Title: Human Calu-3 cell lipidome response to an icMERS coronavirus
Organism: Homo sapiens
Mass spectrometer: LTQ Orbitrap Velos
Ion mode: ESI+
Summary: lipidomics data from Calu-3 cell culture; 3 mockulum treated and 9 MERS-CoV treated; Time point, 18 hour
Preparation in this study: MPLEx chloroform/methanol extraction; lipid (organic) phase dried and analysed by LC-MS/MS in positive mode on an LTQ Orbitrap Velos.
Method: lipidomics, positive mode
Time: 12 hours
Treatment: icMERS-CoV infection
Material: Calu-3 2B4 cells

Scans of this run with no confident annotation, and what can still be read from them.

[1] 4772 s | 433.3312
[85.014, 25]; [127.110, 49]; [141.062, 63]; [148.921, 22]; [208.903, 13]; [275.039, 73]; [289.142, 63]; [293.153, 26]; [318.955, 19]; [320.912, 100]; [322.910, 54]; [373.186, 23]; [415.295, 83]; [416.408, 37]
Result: Best ion formula, uncertain: C27H45O4+. Much of the strong signal is not assigned to this ion.

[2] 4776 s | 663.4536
[439.203, 15] "C26H32O4P+"; [495.266, 100] "C30H40O4P+ loss of C12H24"; [551.329, 72] "C34H48O4P+ loss of C8H16"; [607.391, 21] "C38H56O4P+ loss of C4H8"
Result: [M+H]+ of C42H63O4P; best candidate, uncertain: Tris(2,4-di-tert-butylphenyl)phosphate, CC(C)(C)c1ccc(OP(=O)(Oc2ccc(C(C)(C)C)cc2C(C)(C)C)Oc2ccc(C(C)(C)C)cc2C(C)(C)C)c(C(C)(C)C)c1. Likely class: Organic phosphoric acids and derivatives.
Candidates for C42H63O4P [M+H]+, with the chance of each: Tris(2,4-di-tert-butylphenyl)phosphate, CC(C)(C)c1ccc(OP(=O)(Oc2ccc(C(C)(C)C)cc2C(C)(C)C)Oc2ccc(C(C)(C)C)cc2C(C)(C)C)c(C(C)(C)C)c1 (0.54); tris(3,5-ditert-butylphenyl) phosphate, CC(C)(C)c1cc(OP(=O)(Oc2cc(C(C)(C)C)cc(C(C)(C)C)c2)Oc2cc(C(C)(C)C)cc(C(C)(C)C)c2)cc(C(C)(C)C)c1 (0.04); something else (0.42)

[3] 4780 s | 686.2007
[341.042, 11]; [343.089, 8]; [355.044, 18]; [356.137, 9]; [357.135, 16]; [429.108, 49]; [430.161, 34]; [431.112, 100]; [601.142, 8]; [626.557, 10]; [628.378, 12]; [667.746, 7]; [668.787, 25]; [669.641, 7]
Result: Likely siloxane background ion. A better scan would help confirm this.

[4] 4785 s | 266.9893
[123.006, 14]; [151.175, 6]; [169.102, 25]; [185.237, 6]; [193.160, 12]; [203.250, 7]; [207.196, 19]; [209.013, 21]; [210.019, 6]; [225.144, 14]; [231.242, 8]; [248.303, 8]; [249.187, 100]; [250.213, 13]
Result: Likely inorganic or metal-containing ion. A better scan would help confirm this.

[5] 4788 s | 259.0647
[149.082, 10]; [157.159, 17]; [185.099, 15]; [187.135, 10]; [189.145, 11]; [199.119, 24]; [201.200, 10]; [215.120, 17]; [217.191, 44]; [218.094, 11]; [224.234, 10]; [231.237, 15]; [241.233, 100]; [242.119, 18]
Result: No confident match or formula.

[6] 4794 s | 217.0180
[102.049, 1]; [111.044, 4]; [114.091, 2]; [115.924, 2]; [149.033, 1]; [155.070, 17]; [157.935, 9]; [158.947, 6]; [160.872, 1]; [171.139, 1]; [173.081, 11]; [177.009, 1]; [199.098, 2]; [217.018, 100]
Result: Small ions: 111.044 C6H7O2+.

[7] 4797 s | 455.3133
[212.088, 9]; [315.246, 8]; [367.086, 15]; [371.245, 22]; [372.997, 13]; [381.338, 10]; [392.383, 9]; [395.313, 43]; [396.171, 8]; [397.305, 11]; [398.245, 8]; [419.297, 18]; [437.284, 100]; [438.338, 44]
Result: Best ion formula, uncertain: C27H44NaO4+. This ion alone may not settle the call.

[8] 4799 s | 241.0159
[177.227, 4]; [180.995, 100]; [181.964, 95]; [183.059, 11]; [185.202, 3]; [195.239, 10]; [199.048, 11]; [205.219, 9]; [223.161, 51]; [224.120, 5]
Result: Likely inorganic or metal-containing ion. A better scan would help confirm this.

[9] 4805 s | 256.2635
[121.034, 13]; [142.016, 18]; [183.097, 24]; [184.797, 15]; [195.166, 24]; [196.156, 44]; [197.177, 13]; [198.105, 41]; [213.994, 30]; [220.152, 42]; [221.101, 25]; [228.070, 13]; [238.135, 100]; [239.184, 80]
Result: Best ion formula, uncertain: C16H34NO+.

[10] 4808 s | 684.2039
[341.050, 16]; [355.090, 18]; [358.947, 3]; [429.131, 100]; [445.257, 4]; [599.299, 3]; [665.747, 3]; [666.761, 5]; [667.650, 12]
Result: Likely siloxane background ion. A better scan would help confirm this.

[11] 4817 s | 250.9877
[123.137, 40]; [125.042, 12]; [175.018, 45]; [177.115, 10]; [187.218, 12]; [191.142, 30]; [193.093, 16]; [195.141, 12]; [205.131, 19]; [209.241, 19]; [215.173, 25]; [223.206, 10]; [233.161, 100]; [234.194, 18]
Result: Likely inorganic or metal-containing ion. A better scan would help confirm this.

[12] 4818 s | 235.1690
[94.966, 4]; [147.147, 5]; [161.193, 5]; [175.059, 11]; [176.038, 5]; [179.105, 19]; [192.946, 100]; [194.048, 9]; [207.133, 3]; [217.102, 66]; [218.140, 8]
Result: Best ion formula, uncertain: C15H23O2+. A better scan would help confirm this. Much of the strong signal is not assigned to this ion.

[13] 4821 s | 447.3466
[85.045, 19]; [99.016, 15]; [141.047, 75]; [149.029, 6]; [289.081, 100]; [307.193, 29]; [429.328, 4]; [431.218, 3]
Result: Best ion formula, uncertain: C28H47O4+. A better scan would help confirm this. Much of the strong signal is not assigned to this ion.

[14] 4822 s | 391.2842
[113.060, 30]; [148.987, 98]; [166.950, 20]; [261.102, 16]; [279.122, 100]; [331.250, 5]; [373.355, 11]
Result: The ion is C24H39O4+. A better scan would help confirm this. Much of the strong signal is not assigned to this ion.

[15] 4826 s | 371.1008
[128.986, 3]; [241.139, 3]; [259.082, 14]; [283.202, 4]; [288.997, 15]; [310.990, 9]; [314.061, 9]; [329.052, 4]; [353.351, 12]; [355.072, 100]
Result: Likely siloxane background ion. A better scan would help confirm this.
